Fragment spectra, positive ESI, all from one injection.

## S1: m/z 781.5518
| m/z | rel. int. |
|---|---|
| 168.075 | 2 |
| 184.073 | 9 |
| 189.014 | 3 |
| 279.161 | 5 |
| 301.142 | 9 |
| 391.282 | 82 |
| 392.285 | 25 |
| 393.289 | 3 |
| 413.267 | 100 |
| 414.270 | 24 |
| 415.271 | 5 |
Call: Best ion formula, uncertain: C44H79NO8P+. What was isolated is the M+1 isotope of that ion. RT = 10.5 min

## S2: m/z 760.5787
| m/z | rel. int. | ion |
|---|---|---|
| 124.999 | 5 | C2H6O4P+ |
| 168.079 | 7 | C5H15NO3P+ |
| 184.074 | 100 | C5H15NO4P+ |
| 185.076 | 9 |  |
| 186.081 | 8 |  |
| 209.090 | 8 |  |
| 213.104 | 7 |  |
| 237.111 | 14 | C13H17O4+ |
| 263.141 | 7 |  |
| 265.111 | 5 |  |
| 281.109 | 5 |  |
| 298.141 | 8 | C11H25NO6P+ |
| 305.108 | 8 |  |
| 309.283 | 7 |  |
| 323.109 | 9 |  |
| 391.288 | 8 |  |
| 577.552 | 14 |  |
| 579.420 | 7 |  |
| 591.309 | 5 |  |
| 651.308 | 6 |  |
| 758.477 | 10 |  |
| 760.588 | 43 | precursor |
Call: Likely the lipid PC 34:1 (C42H82NO8P, [M+H]+). RT = 10.7 min

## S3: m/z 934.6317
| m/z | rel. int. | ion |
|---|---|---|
| 219.174 | 18 | C15H23O+ |
| 415.173 | 99 |  |
| 416.176 | 32 |  |
| 471.236 | 68 |  |
| 472.239 | 40 |  |
| 473.241 | 9 |  |
| 527.299 | 93 | C31H43O7+ |
| 528.306 | 26 |  |
| 563.225 | 23 |  |
| 581.238 | 28 | C32H37O10+ |
| 583.360 | 24 | C35H51O7+ |
| 584.360 | 11 | C34H50NO7+ |
| 619.286 | 13 |  |
| 620.286 | 7 |  |
| 675.351 | 11 |  |
| 693.346 | 13 |  |
| 731.411 | 11 |  |
| 749.429 | 27 | C44H61O10+ |
| 750.426 | 17 | C43H60NO10+ |
| 805.479 | 24 |  |
| 861.552 | 10 | C52H77O10+ |
| 934.637 | 100 | precursor |
Call: C56H88NO10+; most likely C56H84O10 as [M+NH4]+. No structure assigned. This ion alone may not settle the call. RT = 10.8 min

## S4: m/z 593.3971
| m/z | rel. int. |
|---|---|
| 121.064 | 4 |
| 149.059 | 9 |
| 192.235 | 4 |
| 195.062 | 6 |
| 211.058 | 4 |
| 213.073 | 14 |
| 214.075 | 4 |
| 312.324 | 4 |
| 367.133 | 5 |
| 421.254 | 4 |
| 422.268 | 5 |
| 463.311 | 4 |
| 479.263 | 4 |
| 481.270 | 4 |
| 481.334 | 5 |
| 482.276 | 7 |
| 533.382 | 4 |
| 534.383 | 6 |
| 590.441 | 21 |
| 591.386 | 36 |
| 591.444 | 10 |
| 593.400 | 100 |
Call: Best ion formula, uncertain: C32H58NaO8+. RT = 10.8 min

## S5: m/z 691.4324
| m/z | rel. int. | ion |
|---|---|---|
| 159.080 | 3 | C11H11O+ |
| 161.094 | 2 | C9H14NaO+ |
| 177.090 | 4 | C9H14NaO2+ |
| 187.077 | 3 | C12H11O2+ |
| 205.086 | 12 | C12H13O3+ |
| 206.091 | 3 |  |
| 223.095 | 4 |  |
| 233.082 | 8 | C13H13O4+ |
| 234.085 | 2 |  |
| 251.092 | 31 |  |
| 252.097 | 8 |  |
| 269.102 | 13 | C13H17O6+ |
| 403.202 | 3 |  |
| 407.173 | 4 |  |
| 459.273 | 3 | C25H40NaO6+ |
| 519.293 | 7 | C27H44NaO8+ |
| 571.401 | 3 |  |
| 579.314 | 4 | C29H48NaO10+ |
| 631.415 | 12 | C35H60NaO8+ |
| 688.471 | 14 |  |
| 689.483 | 6 |  |
| 691.440 | 100 | precursor |
Call: Best ion formula, uncertain: C37H64NaO10+. RT = 10.8 min

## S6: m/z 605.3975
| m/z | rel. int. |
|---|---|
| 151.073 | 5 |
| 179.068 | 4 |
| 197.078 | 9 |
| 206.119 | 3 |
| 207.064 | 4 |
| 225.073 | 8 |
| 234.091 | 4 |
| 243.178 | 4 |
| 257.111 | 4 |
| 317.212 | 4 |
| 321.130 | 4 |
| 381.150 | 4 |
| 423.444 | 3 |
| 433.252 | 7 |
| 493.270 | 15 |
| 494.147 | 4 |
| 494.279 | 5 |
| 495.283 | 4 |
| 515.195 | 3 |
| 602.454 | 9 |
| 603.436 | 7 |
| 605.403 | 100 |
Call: Best ion formula, uncertain: C33H58NaO8+. A better scan would help confirm this. RT = 10.9 min

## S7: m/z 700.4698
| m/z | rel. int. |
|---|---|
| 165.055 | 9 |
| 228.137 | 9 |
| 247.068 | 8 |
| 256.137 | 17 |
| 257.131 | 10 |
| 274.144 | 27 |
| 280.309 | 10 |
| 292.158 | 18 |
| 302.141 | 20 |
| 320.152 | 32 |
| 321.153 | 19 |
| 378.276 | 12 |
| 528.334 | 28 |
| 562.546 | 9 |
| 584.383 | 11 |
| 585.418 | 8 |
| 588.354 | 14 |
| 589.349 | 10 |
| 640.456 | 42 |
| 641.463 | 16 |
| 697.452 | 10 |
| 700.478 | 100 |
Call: Ranked ion formulas (unconfirmed): C41H67NO6P+ (92% of fragment height). RT = 11.0 min

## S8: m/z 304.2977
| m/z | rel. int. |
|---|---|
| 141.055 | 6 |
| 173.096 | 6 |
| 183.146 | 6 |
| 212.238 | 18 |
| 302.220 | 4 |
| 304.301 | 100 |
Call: Best ion formula, uncertain: C21H38N+. RT = 11.1 min

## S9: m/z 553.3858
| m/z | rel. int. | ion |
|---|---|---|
| 263.195 | 2 |  |
| 312.171 | 1 |  |
| 313.181 | 16 | C15H30NaO3S+ |
| 314.184 | 3 |  |
| 315.180 | 1 |  |
| 550.621 | 3 |  |
| 551.363 | 2 |  |
| 551.628 | 2 |  |
| 553.389 | 100 | precursor |
Call: Best ion formula, uncertain: C30H58NaO5S+. RT = 11.5 min.
Chance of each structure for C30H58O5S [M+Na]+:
- Didodecyl 3,3'-sulphinylbispropionate, CCCCCCCCCCCCOC(=O)CC[S+]([O-])CCC(=O)OCCCCCCCCCCCC (0.37)
- other (0.63)

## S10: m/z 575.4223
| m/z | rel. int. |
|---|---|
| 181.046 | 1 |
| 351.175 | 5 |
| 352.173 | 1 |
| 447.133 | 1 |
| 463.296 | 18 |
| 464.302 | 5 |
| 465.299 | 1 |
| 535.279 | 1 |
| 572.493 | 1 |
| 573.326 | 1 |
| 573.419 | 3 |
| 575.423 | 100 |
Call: Ranked ion formulas (unconfirmed): C35H60O4P+ (49% of fragment height). RT = 12.0 min

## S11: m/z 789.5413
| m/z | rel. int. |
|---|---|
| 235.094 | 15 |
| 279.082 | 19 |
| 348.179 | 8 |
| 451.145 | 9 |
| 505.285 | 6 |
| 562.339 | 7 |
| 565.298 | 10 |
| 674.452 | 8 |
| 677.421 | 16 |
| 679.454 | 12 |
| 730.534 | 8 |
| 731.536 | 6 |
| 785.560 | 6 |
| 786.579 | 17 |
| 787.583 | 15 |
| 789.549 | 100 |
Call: Best ion formula, uncertain: C44H79NaO8P+. This ion alone may not settle the call. RT = 12.3 min

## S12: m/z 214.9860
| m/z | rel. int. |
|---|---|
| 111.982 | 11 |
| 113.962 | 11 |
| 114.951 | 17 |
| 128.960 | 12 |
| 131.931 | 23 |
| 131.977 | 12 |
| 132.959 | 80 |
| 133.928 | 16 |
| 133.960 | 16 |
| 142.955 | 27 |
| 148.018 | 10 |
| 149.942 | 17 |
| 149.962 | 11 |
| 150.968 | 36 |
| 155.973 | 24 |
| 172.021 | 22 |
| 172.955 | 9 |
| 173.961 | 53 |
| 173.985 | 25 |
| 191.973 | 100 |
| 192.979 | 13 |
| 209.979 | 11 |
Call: Likely inorganic or metal-containing ion. RT = 14.4 min

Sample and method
Organism or sample type: Tunicata
Mass spectrometer: Bruker Maxis qTOF
Preparation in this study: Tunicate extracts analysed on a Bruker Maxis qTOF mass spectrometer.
Material: tunicate extract
Setting: South Africa marine collection
Method: Bruker Maxis qTOF
Data set: South African Tunicate Collection
Repository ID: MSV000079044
